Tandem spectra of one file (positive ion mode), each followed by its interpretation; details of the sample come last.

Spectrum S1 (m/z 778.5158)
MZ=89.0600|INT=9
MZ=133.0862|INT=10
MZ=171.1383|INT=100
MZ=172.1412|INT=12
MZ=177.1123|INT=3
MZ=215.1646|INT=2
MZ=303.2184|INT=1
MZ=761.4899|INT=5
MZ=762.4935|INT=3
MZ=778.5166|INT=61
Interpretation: [M+NH4]+ of C36H72O16, probably CCCCCCCC(=O)OCCOCCOCCOCCOCCOCCOCCOCCOCCOCCOCCOCCOCCOCCO. Likely class: Fatty Acyls. tR 315 s.
Chance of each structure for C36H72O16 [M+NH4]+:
- CCCCCCCC(=O)OCCOCCOCCOCCOCCOCCOCCOCCOCCOCCOCCOCCOCCOCCO (0.72)
- CCCCC(CC)C(=O)OCCOCCOCCOCCOCCOCCOCCOCCOCCOCCOCCOCCOCCOCCO (0.04)
- none of these (0.24)
Assigned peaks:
- 778.5166 = C36H76NO16+ (precursor)
- 761.4899 = C36H73O16+ (loss of NH3)
- 171.1383 = C10H19O2+ from *CCOC(=O)CCCCCCC
- 89.0600 = C4H9O2+ from *CCOCCO

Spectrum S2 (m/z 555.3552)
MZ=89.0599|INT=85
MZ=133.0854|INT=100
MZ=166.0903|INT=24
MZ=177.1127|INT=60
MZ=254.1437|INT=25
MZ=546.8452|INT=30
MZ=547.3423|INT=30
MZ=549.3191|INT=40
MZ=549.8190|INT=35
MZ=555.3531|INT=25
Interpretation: Fragments with one fitting formula: 89.0599 C4H9O2+. Possible markers: 89.0599 (polyethylene glycol unit). tR 229 s.

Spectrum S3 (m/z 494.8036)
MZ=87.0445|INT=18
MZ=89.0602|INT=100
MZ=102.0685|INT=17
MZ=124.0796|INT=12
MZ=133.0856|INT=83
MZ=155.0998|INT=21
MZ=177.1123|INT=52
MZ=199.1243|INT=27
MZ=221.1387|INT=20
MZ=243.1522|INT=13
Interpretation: Fragments with one fitting formula: 89.0602 C4H9O2+, 87.0445 C4H7O2+. Possible markers: 89.0602 (polyethylene glycol unit). tR 226 s.

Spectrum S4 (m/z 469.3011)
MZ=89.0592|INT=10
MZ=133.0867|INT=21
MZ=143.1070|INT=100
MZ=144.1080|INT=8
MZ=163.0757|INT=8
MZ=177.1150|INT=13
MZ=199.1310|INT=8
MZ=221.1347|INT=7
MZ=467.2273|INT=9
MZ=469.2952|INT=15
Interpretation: Tentative composition C22H45O10+. tR 272 s.
Assigned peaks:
- 469.2952 = C22H45O10+ (precursor)
- 163.0757 = C10H11O2+
- 143.1070 = C8H15O2+
- 89.0592 = C4H9O2+

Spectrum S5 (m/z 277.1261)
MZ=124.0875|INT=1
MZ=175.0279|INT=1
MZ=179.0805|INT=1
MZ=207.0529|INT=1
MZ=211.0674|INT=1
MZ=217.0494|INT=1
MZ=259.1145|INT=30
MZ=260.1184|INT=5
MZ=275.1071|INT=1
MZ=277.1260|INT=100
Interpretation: Precursor loses H2O to 259.1145. Tentative formulas, best first: C11H18N4NaO3+ 0.09. tR 148 s.

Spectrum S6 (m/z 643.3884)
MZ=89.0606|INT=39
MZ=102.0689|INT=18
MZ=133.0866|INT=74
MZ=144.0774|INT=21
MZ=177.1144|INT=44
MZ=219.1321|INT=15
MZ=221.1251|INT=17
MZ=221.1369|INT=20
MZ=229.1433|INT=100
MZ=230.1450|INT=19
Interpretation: Unassigned. tR 265 s.

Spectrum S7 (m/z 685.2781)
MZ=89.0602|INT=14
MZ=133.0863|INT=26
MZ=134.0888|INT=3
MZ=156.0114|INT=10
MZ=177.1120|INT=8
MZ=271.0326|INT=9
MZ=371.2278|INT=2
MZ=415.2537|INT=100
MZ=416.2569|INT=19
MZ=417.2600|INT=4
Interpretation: Fragments with one fitting formula: 89.0602 C4H9O2+. tR 181 s.

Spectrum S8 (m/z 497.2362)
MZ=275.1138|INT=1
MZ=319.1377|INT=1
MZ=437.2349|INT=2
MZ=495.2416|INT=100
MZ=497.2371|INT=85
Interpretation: The ion is C20H42KO11+. Another ion of the same compound would help confirm this. tR 185 s.

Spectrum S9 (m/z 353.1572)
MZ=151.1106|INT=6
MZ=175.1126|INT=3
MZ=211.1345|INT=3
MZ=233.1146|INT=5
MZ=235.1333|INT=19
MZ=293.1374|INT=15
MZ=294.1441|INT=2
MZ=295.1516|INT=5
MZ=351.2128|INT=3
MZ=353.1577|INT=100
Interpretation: Tentative composition C16H26NaO7+. tR 270 s.
Assigned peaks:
- 353.1577 = C16H26NaO7+ (precursor)
- 293.1374 = C16H21O5+ (loss of H5NaO2)
- 235.1333 = C14H19O3+ (loss of C2H7NaO4)
- 233.1146 = C12H18NaO3+ (loss of C4H8O4)
- 151.1106 = C10H15O+

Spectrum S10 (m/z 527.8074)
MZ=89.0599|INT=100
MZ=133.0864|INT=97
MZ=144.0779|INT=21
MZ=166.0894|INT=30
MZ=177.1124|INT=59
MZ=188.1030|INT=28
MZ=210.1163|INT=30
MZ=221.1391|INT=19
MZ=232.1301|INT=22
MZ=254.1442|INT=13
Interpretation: Fragments with one fitting formula: 89.0599 C4H9O2+. Possible markers: 89.0599 (polyethylene glycol unit). tR 227 s.

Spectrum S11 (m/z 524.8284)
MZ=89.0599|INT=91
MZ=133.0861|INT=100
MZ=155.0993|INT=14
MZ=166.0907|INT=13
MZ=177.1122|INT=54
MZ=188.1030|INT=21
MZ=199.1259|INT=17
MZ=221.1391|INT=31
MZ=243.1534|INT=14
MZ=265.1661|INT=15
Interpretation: Fragments with one fitting formula: 89.0599 C4H9O2+. Possible markers: 89.0599 (polyethylene glycol unit). tR 227 s.

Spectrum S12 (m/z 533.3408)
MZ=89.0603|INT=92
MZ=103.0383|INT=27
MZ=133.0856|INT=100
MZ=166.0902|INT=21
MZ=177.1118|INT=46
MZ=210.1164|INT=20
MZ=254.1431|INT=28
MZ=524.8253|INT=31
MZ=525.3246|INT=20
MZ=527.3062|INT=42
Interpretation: Fragments with one fitting formula: 103.0383 C4H7O3+, 89.0603 C4H9O2+. Possible markers: 89.0603 (polyethylene glycol unit). tR 227 s.

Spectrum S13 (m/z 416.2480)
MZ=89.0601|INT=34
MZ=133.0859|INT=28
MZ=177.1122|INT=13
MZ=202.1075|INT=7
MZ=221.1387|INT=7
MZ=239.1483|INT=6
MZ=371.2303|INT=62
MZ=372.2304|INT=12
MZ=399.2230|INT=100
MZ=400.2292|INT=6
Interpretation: Ion C17H38NO10+, likely [M+NH4]+ of C17H34O10; structure open. tR 189 s.
Chance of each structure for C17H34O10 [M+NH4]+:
- O=COCCOCCOCCOCCOCCOCCOCCOCCO (in silico) (0.19)
- none of these (0.81)
Assigned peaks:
- 399.2230 = C17H35O10+ (loss of NH3)
- 239.1483 = C10H23O6+ (loss of C7H15NO4)
- 221.1387 = C10H21O5+ (loss of C7H17NO5)
- 202.1075 = C9H16NO4+
- 89.0601 = C4H9O2+

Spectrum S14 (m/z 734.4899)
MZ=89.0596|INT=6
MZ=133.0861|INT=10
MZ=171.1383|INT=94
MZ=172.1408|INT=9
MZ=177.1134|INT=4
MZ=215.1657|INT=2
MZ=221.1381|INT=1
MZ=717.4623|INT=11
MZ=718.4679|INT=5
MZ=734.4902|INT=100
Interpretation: [M+NH4]+ of C34H68O15, probably CCCCCCCC(=O)OCCOCCOCCOCCOCCOCCOCCOCCOCCOCCOCCOCCOCCO. Likely class: Fatty Acyls. tR 315 s.
Chance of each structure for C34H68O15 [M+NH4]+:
- CCCCCCCC(=O)OCCOCCOCCOCCOCCOCCOCCOCCOCCOCCOCCOCCOCCO (0.74)
- CCCCC(CC)C(=O)OCCOCCOCCOCCOCCOCCOCCOCCOCCOCCOCCOCCOCCO (0.04)
- none of these (0.22)
Assigned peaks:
- 734.4902 = C34H72NO15+ (precursor)
- 717.4623 = C34H69O15+ (loss of NH3)
- 171.1383 = C10H19O2+ from *CCOC(=O)CCCCCCC
- 89.0596 = C4H9O2+ from *CCOCCO

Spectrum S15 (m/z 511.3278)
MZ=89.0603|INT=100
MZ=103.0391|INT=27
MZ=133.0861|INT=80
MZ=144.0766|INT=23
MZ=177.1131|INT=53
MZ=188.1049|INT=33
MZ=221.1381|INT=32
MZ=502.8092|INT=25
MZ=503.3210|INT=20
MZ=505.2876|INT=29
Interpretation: Tentative composition C28H47O8+. A better scan would help confirm this. tR 226 s.
Assigned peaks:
- 103.0391 = C4H7O3+

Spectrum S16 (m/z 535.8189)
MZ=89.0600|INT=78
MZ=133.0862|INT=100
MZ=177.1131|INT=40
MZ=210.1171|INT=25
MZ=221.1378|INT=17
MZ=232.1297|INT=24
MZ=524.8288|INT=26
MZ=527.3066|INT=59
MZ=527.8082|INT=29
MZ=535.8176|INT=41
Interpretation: Fragments with one fitting formula: 89.0600 C4H9O2+. Possible markers: 89.0600 (polyethylene glycol unit). tR 226 s.

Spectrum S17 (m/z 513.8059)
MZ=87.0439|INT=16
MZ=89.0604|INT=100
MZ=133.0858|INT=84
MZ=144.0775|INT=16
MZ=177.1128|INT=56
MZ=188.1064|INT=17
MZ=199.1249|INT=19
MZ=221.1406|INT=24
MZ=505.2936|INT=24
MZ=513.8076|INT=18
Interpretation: Fragments with one fitting formula: 89.0604 C4H9O2+, 87.0439 C4H7O2+. Possible markers: 89.0604 (polyethylene glycol unit). tR 226 s.

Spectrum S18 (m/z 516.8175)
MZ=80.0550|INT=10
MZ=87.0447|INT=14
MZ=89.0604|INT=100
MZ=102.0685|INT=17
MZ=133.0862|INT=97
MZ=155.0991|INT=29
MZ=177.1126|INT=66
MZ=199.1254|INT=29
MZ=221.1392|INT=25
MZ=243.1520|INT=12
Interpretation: Fragments with one fitting formula: 89.0604 C4H9O2+, 87.0447 C4H7O2+. Possible markers: 89.0604 (polyethylene glycol unit). tR 227 s.

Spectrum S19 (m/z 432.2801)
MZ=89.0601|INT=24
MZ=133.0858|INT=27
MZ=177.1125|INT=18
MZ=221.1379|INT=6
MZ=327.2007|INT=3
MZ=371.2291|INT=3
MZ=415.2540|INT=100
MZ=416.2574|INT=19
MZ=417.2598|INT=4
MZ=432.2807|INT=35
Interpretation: [M+NH4]+ of C18H38O10, probably Nonaethylene glycol, OCCOCCOCCOCCOCCOCCOCCOCCOCCO. Likely class: Organooxygen compounds. tR 182 s.
Chance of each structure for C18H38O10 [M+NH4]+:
- Nonaethylene glycol, OCCOCCOCCOCCOCCOCCOCCOCCOCCO (0.87)
- none of these (0.13)
Assigned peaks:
- 432.2807 = C18H42NO10+ (precursor)
- 415.2540 = C18H39O10+ (loss of NH3)
- 221.1379 = C10H21O5+ from *CCOCCOCCOCCOCCO
- 89.0601 = C4H9O2+ from *CCOCCO

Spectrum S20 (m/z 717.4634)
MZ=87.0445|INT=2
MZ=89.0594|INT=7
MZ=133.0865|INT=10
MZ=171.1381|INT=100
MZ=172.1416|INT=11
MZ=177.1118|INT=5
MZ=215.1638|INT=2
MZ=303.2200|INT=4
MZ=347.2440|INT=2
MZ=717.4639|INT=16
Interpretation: [M+H]+ of C34H68O15, probably CCCCCCCC(=O)OCCOCCOCCOCCOCCOCCOCCOCCOCCOCCOCCOCCOCCO. Likely class: Fatty Acyls. tR 315 s.
Chance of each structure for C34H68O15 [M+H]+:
- CCCCCCCC(=O)OCCOCCOCCOCCOCCOCCOCCOCCOCCOCCOCCOCCOCCO (0.75)
- none of these (0.25)
Assigned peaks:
- 717.4639 = C34H69O15+ (precursor)
- 171.1381 = C10H19O2+ from *CCOC(=O)CCCCCCC
- 89.0594 = C4H9O2+ from *CCOCCO

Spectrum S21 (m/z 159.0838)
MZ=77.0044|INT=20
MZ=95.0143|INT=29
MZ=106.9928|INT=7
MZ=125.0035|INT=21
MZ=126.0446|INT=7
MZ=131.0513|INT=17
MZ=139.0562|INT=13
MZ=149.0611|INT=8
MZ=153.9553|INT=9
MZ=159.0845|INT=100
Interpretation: Precursor loses C2H4 to 131.0513. tR 160 s.

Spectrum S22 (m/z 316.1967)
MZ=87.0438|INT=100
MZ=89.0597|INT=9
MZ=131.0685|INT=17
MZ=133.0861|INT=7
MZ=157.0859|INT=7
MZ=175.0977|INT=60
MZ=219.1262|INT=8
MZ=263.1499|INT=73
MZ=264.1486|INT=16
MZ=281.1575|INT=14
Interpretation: Fragments with one fitting formula: 89.0597 C4H9O2+, 87.0438 C4H7O2+. tR 159 s.

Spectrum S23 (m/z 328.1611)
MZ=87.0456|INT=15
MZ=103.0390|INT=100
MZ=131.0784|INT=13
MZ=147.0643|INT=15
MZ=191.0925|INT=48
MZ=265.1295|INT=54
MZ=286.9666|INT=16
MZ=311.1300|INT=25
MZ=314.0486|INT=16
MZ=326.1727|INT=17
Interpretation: Fragments with one fitting formula: 103.0390 C4H7O3+. tR 166 s.

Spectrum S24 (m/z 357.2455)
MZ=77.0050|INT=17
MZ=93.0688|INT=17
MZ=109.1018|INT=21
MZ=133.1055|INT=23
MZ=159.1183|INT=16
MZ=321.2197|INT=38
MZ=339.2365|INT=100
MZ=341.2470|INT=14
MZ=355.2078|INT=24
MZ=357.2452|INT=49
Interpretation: Fragments with one fitting formula: 109.1018 C8H13+. tR 284 s.

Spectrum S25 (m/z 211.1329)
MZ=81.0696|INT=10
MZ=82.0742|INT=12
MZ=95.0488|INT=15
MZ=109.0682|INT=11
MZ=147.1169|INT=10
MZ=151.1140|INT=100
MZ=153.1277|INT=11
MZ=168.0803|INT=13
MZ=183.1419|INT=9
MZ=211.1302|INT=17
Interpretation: Ion C12H19O3+, likely [M+H]+ of C12H18O3; structure open. Some main peaks are unassigned, so the spectrum may be mixed. tR 269 s.

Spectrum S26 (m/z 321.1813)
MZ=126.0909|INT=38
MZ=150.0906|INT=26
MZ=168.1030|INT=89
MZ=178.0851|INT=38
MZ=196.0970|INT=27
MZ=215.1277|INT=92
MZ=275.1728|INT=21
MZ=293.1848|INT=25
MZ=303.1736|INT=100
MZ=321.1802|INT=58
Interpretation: Ion C17H25N2O4+, likely [M+H]+ of C17H24N2O4; structure open. tR 229 s.
Assigned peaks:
- 321.1802 = C17H25N2O4+ (precursor)
- 293.1848 = C16H25N2O3+ (loss of CO)
- 215.1277 = C11H19O4+ (loss of C6H6N2)
- 196.0970 = C10H14NO3+ (loss of C7H11NO)
- 178.0851 = C10H12NO2+ (loss of C7H13NO2)
- 150.0906 = C9H12NO+ (loss of C8H13NO3)
- 126.0909 = C7H12NO+ (loss of C10H13NO3)

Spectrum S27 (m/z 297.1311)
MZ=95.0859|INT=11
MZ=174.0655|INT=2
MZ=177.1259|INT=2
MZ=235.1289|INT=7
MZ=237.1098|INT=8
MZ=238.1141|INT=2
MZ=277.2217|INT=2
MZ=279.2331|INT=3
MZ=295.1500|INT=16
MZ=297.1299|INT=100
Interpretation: Tentative composition C13H22NaO6+. tR 274 s.

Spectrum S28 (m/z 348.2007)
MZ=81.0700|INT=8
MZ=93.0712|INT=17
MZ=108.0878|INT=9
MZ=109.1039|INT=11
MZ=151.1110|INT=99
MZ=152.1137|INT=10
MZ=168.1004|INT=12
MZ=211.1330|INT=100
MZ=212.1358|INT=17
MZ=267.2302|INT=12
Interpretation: Tentative composition C16H30NO7+. tR 270 s.
Chance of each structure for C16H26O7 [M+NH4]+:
- Picrocrocin, CC1=C(C=O)C(C)(C)CC(OC2OC(CO)C(O)C(O)C2O)C1 (0.23)
- Iridodial glucoside, CC1=COC(OC2OC(CO)C(O)C(O)C2O)C2C(C)CCC12 (0.06)
- none of these (0.71)
Assigned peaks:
- 211.1330 = C12H19O3+ (loss of C4H11NO4)
- 151.1110 = C10H15O+ (loss of C6H15NO6)
- 81.0700 = C6H9+

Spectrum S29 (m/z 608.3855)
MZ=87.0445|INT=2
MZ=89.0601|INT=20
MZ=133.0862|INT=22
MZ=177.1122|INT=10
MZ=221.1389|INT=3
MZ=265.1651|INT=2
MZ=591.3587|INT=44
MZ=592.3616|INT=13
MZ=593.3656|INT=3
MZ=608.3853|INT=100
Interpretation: [M+NH4]+ of C26H54O14, probably HO-PEG13-OH, OCCOCCOCCOCCOCCOCCOCCOCCOCCOCCOCCOCCOCCO. Likely class: Organooxygen compounds. tR 199 s.
Chance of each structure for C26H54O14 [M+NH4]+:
- HO-PEG13-OH, OCCOCCOCCOCCOCCOCCOCCOCCOCCOCCOCCOCCOCCO (0.86)
- none of these (0.14)
Assigned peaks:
- 608.3853 = C26H58NO14+ (precursor)
- 591.3587 = C26H55O14+ (loss of NH3)
- 265.1651 = C12H25O6+ from *CCOCCOCCOCCOCCOCCO
- 221.1389 = C10H21O5+ from *CCOCCOCCOCCOCCO
- 89.0601 = C4H9O2+ from *CCOCCO
- 87.0445 = C4H7O2+

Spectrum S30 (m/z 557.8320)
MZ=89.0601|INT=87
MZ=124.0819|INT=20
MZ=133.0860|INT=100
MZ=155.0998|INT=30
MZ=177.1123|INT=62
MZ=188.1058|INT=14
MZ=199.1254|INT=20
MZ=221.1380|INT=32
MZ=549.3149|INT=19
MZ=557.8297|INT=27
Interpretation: Fragments with one fitting formula: 89.0601 C4H9O2+. Possible markers: 89.0601 (polyethylene glycol unit). tR 230 s.

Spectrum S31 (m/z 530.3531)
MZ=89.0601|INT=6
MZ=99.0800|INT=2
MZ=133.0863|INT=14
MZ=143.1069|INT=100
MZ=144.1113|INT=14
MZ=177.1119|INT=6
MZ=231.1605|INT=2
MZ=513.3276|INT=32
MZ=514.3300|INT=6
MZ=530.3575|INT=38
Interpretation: [M+NH4]+ of C24H48O11, probably CCCCCC(=O)OCCOCCOCCOCCOCCOCCOCCOCCOCCO. Likely class: Fatty Acyls. tR 273 s.
Chance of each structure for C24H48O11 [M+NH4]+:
- CCCCCC(=O)OCCOCCOCCOCCOCCOCCOCCOCCOCCO (0.70)
- none of these (0.30)
Assigned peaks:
- 530.3575 = C24H52NO11+ (precursor)
- 513.3276 = C24H49O11+ (loss of NH3)
- 143.1069 = C8H15O2+ from *CCOC(=O)CCCCC
- 89.0601 = C4H9O2+ from *CCOCCO

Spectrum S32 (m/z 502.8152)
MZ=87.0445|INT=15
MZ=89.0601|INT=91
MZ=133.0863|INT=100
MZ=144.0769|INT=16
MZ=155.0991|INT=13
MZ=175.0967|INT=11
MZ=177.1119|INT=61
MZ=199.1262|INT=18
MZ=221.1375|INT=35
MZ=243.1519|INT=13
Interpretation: Fragments with one fitting formula: 89.0601 C4H9O2+, 87.0445 C4H7O2+. Possible markers: 89.0601 (polyethylene glycol unit). tR 225 s.

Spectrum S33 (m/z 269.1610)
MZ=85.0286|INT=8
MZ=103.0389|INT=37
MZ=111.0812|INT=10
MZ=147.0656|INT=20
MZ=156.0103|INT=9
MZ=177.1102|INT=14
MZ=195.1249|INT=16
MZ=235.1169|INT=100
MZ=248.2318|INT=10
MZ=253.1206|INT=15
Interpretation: Unassigned. tR 152 s.

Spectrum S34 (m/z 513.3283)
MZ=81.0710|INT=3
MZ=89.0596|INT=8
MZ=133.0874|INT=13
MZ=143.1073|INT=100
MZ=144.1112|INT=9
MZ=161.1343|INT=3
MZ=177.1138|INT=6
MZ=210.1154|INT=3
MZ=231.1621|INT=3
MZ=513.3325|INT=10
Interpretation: [M+H]+ of C24H48O11; best candidate, uncertain: CCCCCC(=O)OCCOCCOCCOCCOCCOCCOCCOCCOCCO. A better scan would help confirm this. tR 273 s.
Chance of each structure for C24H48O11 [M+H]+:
- CCCCCC(=O)OCCOCCOCCOCCOCCOCCOCCOCCOCCO (0.52)
- none of these (0.48)
Assigned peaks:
- 143.1073 = C8H15O2+
- 89.0596 = C4H9O2+

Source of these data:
Organism or sample type: Homo sapiens
MS platform: maXis impact HD
Study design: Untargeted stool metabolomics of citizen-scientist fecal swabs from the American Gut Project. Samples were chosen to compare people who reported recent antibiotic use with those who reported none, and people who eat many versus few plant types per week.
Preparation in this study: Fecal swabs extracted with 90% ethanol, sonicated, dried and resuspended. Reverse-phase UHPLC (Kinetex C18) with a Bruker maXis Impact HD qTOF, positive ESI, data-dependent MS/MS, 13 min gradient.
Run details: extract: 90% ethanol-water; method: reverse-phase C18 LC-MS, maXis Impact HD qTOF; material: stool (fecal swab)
Dataset: American Gut Phase 1 - Metabolomics
